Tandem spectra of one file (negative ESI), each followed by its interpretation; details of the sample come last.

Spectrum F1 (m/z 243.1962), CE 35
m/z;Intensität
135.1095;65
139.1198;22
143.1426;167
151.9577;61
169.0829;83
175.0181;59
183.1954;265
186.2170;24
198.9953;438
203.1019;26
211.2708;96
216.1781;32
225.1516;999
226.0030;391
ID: Ion formula probably C14H27O3-. Much of the strong signal is not assigned to this ion. Retention time: 5281 s.

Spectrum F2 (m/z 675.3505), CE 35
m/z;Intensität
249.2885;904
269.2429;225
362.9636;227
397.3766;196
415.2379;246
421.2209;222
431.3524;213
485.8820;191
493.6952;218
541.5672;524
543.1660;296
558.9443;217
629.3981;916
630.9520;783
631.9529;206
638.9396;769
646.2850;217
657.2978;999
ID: Ion formula probably C33H56O12P-. Much of the strong signal is not assigned to this ion. Retention time: 5313 s.

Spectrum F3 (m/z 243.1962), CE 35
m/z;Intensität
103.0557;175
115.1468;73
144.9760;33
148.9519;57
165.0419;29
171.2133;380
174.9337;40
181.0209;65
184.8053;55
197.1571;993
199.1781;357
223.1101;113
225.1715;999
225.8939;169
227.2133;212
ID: Ion formula probably C14H27O3-. A better scan would help confirm this. Much of the strong signal is not assigned to this ion. Retention time: 5276 s.

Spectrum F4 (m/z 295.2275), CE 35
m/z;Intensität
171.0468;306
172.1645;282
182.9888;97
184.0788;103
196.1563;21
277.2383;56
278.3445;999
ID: Ion formula probably C18H31O3-. Much of the strong signal is not assigned to this ion. Retention time: 5270 s.

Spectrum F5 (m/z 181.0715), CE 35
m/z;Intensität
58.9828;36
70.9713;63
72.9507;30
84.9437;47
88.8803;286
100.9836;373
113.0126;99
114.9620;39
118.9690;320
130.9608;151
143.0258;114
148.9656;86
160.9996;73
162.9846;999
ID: Ion formula probably C6H13O6-. Much of the strong signal is not assigned to this ion. Retention time: 5294 s.

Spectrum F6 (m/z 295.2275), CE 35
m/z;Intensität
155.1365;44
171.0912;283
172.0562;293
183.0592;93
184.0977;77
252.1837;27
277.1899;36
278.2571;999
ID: Ion formula probably C18H31O3-. Much of the strong signal is not assigned to this ion. Retention time: 5273 s.

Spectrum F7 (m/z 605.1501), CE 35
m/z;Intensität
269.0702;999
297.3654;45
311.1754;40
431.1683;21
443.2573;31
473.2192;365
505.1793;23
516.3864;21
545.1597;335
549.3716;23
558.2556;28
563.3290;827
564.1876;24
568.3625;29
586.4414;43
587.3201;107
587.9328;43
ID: Ion formula probably C28H29O15-. A better scan would help confirm this. Much of the strong signal is not assigned to this ion. Retention time: 5279 s.

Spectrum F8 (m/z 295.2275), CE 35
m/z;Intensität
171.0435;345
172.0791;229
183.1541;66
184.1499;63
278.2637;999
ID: Ion formula probably C18H31O3-. Much of the strong signal is not assigned to this ion. Retention time: 5268 s.

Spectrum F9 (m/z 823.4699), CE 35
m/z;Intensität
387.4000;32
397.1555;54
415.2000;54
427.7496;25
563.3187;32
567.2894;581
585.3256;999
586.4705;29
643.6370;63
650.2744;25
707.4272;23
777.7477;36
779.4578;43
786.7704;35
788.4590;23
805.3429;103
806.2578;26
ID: Ion formula probably C42H71F3O10P-. Another ion of the same compound would help confirm this. Retention time: 5262 s.

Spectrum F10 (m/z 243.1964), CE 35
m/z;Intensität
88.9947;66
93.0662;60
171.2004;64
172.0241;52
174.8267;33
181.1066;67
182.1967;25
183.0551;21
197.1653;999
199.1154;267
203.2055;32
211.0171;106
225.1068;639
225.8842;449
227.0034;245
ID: Ion formula probably C14H27O3-. Much of the strong signal is not assigned to this ion. Retention time: 5305 s.

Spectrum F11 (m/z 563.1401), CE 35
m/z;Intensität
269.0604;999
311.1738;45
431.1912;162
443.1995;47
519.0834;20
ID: Ion formula probably C26H27O14-. A better scan would help confirm this. (p = 0.70) The spectrum may be mixed. Retention time: 5287 s.
Candidates for C26H28O14 [M-H]-, with the chance of each: Apiin, O=c1cc(-c2ccc(O)cc2)oc2cc(OC3OC(CO)C(O)C(O)C3OC3OCC(O)(CO)C3O)cc(O)c12: 0.15; other: 0.85

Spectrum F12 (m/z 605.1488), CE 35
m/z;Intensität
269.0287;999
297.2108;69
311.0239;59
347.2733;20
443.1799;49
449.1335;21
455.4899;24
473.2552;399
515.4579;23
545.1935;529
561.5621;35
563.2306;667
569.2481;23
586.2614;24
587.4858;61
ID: Ion formula probably C28H29O15-. A better scan would help confirm this. Much of the strong signal is not assigned to this ion. Retention time: 5283 s.

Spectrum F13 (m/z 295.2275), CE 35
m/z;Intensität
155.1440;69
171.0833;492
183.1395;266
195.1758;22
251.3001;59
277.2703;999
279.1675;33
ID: Ion formula probably C18H31O3-. Much of the strong signal is not assigned to this ion. Retention time: 5278 s.

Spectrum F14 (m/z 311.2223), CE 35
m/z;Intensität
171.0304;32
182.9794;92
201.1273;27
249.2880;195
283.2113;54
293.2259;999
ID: Ion formula probably C18H31O4-. Much of the strong signal is not assigned to this ion. Retention time: 5295 s.

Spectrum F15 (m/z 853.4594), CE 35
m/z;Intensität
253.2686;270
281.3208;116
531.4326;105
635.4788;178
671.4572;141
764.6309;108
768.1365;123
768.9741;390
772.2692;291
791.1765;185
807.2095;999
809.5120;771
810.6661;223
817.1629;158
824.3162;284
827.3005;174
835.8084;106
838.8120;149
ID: Ion formula probably C44H69O16-. Much of the strong signal is not assigned to this ion. Retention time: 5284 s.

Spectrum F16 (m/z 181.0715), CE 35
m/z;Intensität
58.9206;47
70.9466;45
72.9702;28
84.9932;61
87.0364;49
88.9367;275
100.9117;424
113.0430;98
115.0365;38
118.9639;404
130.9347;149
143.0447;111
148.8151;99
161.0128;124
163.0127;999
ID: Ion formula probably C6H13O6-. Much of the strong signal is not assigned to this ion. Retention time: 5296 s.

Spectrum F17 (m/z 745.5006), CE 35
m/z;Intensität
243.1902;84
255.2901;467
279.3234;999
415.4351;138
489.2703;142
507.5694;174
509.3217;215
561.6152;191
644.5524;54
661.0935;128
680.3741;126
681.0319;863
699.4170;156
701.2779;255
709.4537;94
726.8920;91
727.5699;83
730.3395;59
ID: Ion formula probably C40H74O10P-. A better scan would help confirm this. Much of the strong signal is not assigned to this ion. Retention time: 5288 s.

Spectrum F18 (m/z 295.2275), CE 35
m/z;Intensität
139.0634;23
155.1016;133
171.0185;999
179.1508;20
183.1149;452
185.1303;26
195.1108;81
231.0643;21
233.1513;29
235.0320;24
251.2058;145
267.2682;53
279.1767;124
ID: Ion formula probably C18H31O3-. A better scan would help confirm this. Much of the strong signal is not assigned to this ion. Retention time: 5280 s.

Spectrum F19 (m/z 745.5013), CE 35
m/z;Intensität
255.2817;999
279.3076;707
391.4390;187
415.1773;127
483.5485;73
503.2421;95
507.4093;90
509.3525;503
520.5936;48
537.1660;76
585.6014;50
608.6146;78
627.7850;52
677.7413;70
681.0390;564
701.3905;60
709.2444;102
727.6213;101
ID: Ion formula probably C40H74O10P-. A better scan would help confirm this. Much of the strong signal is not assigned to this ion. Retention time: 5286 s.

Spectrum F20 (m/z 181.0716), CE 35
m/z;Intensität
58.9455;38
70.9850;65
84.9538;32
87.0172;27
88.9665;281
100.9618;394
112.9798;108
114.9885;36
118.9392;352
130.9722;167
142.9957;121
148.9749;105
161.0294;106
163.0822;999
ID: Ion formula probably C6H13O6-. Much of the strong signal is not assigned to this ion. The spectrum may be mixed. Retention time: 5265 s.

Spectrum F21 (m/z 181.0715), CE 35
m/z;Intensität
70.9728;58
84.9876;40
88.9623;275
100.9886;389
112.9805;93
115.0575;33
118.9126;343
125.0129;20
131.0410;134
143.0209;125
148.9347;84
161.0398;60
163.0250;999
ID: Ion formula probably C6H13O6-. Much of the strong signal is not assigned to this ion. Retention time: 5267 s.

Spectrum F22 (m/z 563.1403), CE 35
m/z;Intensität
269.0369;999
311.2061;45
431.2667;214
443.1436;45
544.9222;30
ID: C26H27O14-; most likely C26H28O14 as [M-H]-. No structure assigned. Much of the strong signal is not assigned to this ion. The spectrum may be mixed. Retention time: 5261 s.

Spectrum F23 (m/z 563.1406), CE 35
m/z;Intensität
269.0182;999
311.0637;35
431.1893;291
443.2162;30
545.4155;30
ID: Ion formula probably C26H27O14-. A better scan would help confirm this. Much of the strong signal is not assigned to this ion. The spectrum may be mixed. Retention time: 5289 s.

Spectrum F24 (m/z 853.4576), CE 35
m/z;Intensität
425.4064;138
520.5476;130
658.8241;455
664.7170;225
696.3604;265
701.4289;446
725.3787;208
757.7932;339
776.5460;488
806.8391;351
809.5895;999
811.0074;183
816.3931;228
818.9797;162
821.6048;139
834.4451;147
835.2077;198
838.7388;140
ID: Ion formula probably C44H69O16-. Much of the strong signal is not assigned to this ion. Retention time: 5289 s.

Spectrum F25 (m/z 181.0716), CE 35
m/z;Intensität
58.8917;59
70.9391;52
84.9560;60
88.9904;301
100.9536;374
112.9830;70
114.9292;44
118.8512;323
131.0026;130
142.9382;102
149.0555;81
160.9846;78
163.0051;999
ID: Ion formula probably C6H13O6-. Much of the strong signal is not assigned to this ion. The spectrum may be mixed. Retention time: 5318 s.

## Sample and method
Listed for the study as a whole: Petroselinum crispum, blank sample
Instrument: LTQ-FT (Thermo Fisher Scientific)
This injection: treatment: cultivation shelf grown, 15N labeled; tissue: shoot; cultivar: Paramount
Data set: LC-MS analysis of parsley
Accession: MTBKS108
